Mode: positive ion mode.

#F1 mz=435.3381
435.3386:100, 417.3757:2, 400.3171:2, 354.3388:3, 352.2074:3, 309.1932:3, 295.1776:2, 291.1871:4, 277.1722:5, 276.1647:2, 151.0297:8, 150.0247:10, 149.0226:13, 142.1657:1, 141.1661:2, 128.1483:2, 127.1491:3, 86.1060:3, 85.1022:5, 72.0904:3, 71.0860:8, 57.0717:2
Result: Small ions: 127.1491 C9H19+, 85.1022 C6H13+, 71.0860 C5H11+. tR 5.0 min.

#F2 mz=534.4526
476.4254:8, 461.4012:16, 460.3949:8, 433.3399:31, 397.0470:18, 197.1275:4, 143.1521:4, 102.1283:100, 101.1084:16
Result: Small ions: 102.1283 C6H16N+, 101.1084 C5H13N2+. tR 5.0 min.

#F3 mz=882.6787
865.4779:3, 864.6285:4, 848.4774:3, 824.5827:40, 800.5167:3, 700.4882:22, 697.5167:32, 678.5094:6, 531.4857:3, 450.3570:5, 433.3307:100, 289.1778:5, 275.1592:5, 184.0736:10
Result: [2M+NH4]+ of C27H44O4; a weak lead is CCCCCCCCCCOC(=O)c1ccccc1C(=O)OCCC(C)CC(C)(C)C or something close to it. Likely class: Benzene and substituted derivatives. Another ion of the same compound would help confirm this. (p = 0.52). tR 5.1 min.
Annotated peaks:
  m/z 700.4882 C42H68O8+•
  m/z 678.5094 C43H68NO5+
  m/z 450.3570 C27H48NO4+
  m/z 433.3307 C27H45O4+
  m/z 289.1778 C18H25O3+

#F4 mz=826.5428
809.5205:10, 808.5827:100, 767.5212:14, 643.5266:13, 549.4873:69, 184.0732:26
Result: Composition C41H81NO13P+; not identified further. (p = 1.00). tR 5.2 min.
Annotated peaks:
  m/z 809.5205 C41H78O13P+ loss of NH3
  m/z 549.4873 C35H65O4+
  m/z 184.0732 C5H15NO4P+

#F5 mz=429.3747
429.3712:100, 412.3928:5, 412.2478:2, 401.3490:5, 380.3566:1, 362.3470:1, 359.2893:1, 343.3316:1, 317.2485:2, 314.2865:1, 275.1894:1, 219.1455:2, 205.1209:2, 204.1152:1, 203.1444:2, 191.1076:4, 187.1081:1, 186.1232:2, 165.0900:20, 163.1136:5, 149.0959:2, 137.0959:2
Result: Best ion formula, uncertain: C29H49O2+. (p = 0.54). tR 5.5 min.
Annotated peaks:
  m/z 429.3712 C29H49O2+ (precursor)
  m/z 317.2485 C21H33O2+
  m/z 205.1209 C13H17O2+
  m/z 191.1076 C12H15O2+
  m/z 165.0900 C10H13O2+
  m/z 149.0959 C10H13O+
  m/z 137.0959 C9H13O+

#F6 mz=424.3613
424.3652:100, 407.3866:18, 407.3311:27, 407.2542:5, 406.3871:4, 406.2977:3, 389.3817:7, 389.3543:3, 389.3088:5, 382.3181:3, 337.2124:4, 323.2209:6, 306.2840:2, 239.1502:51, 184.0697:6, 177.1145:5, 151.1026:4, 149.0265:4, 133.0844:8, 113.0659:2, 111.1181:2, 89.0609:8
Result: [M+NH4]+ of C22H46O6; probably Laureth-5, CCCCCCCCCCCCOCCOCCOCCOCCOCCO or a near isomer. tR 5.6 min.

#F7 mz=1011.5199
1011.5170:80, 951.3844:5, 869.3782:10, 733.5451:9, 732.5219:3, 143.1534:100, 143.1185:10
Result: Small ions: 143.1534 C8H19N2+, 143.1185 C7H15N2O+. tR 5.9 min.

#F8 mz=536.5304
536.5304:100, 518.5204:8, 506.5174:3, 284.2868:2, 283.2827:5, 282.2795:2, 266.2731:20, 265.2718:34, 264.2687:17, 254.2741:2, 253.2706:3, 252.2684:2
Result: Best ion formula, uncertain: C35H68NO2+. The selected precursor is its M+2 isotope peak. tR 7.1 min.

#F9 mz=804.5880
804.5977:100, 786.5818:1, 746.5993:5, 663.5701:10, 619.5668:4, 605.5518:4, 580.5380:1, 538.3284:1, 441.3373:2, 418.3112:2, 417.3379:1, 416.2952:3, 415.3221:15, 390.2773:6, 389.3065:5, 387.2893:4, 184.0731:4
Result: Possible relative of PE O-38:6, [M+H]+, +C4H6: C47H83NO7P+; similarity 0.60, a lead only. Mass differences fit C2H8NO4P to 663.5701. tR 7.2 min.

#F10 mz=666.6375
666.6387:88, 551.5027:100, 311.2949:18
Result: Reads as inorganic or metal-containing ion. (p = 0.80). tR 7.3 min.

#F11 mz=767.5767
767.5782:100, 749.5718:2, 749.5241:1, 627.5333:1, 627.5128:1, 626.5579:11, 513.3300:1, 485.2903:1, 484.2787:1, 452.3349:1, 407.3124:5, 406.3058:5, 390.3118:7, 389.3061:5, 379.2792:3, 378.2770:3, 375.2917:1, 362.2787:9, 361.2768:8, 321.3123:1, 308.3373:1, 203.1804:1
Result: Composition C44H81NO7P+; not identified further. The selected precursor is its M+1 isotope peak. (p = 0.94). tR 7.4 min.

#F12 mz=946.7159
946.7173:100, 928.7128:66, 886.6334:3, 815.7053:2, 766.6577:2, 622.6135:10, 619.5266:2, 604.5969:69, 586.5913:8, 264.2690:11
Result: Composition C52H100NO13+; not identified further. Likely class: Sphingolipids. (p = 1.00). tR 7.6 min.
Annotated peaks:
  m/z 946.7173 C52H100NO13+ (precursor)
  m/z 928.7128 C52H98NO12+ loss of H2O
  m/z 622.6135 C40H80NO3+
  m/z 586.5913 C40H76NO+
  m/z 264.2690 C18H34N+

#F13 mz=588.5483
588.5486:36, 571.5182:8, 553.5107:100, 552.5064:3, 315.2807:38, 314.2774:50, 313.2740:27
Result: Best ion formula, uncertain: C35H72NO5+. The selected precursor is its M+2 isotope peak. tR 7.9 min.

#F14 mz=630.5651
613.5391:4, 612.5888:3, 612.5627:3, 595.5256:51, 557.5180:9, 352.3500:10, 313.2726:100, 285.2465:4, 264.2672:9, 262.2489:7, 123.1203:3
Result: Tentative formulas, best first: C37H76NO6+ 0.68. Top candidate: [M+NH4]+ of C37H72O6. Assuming C37H76NO6+: assigned ions: 595.5256 C37H71O5+, 313.2726 C19H37O3+, 264.2672 C18H34N+. Mass differences fit H2O + NH3 to 595.5256. tR 8.0 min.

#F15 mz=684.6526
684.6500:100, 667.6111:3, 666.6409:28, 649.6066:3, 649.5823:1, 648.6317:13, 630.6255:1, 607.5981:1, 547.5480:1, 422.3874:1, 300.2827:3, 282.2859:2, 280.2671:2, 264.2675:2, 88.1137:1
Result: A weak lead: Cer 42:0;O4, C42H85NO5, [M+H]+. (p = 0.55). tR 8.4 min.
Annotated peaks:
  m/z 684.6500 C42H86NO5+ (precursor)
  m/z 666.6409 C42H84NO4+ loss of H2O
  m/z 648.6317 C42H82NO3+ loss of 2 H2O
  m/z 264.2675 C18H34N+

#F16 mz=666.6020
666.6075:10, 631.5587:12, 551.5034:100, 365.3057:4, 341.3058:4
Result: Best ion formula, uncertain: C41H80NO5+. tR 8.5 min.
Annotated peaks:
  m/z 666.6075 C41H80NO5+ (precursor)
  m/z 551.5034 C35H67O4+
  m/z 365.3057 C23H41O3+
  m/z 341.3058 C21H41O3+

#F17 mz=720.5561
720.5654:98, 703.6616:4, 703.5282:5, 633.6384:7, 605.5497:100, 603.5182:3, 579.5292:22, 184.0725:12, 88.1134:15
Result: Tentative formulas, best first: C39H79NO8P+ 0.43. tR 8.6 min.

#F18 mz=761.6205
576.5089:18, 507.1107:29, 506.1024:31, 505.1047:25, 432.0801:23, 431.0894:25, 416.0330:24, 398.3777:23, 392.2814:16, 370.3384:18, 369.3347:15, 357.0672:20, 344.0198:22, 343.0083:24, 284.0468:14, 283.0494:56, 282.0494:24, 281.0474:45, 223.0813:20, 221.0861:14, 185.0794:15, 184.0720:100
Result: Best ion formula, uncertain: C43H87NO7P+. The selected precursor is its M+1 isotope peak. tR 8.6 min.

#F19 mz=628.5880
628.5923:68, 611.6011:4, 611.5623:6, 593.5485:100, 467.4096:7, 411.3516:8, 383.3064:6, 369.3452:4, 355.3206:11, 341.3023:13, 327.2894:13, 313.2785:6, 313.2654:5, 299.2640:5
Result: Tentative formulas, best first: C38H78NO5+ 0.88. Top candidate: [M+NH4]+ of C38H74O5. Assuming C38H78NO5+: assigned ions: 611.5623 C38H75O5+, 593.5485 C38H73O4+, 355.3206 C22H43O3+, 341.3023 C21H41O3+, 327.2894 C20H39O3+. Mass differences fit H2O + NH3 to 593.5485. tR 8.6 min.

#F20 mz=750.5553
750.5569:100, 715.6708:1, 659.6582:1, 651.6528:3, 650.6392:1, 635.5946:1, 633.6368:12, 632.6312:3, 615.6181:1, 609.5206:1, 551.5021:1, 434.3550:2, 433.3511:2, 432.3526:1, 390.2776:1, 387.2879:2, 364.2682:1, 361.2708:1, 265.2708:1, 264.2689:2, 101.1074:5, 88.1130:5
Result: Small ions: 101.1074 C5H13N2+, 88.1130 C5H14N+. tR 8.9 min.

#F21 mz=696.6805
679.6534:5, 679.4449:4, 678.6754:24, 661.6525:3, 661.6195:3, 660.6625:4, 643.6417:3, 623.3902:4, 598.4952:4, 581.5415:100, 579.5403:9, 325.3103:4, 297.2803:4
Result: Composition C44H90NO4+; not identified further. tR 9.1 min.

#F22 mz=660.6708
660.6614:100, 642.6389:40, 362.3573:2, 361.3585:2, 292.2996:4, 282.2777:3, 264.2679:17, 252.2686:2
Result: Best ion formula, uncertain: C44H86NO2+. A better scan would help confirm this. tR 9.2 min.

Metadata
Organism or sample type: Mus musculus
Material: macrophages
Treatment: BSA (control)
Method: QTOF positive mode
Genotype: wild type
Dataset: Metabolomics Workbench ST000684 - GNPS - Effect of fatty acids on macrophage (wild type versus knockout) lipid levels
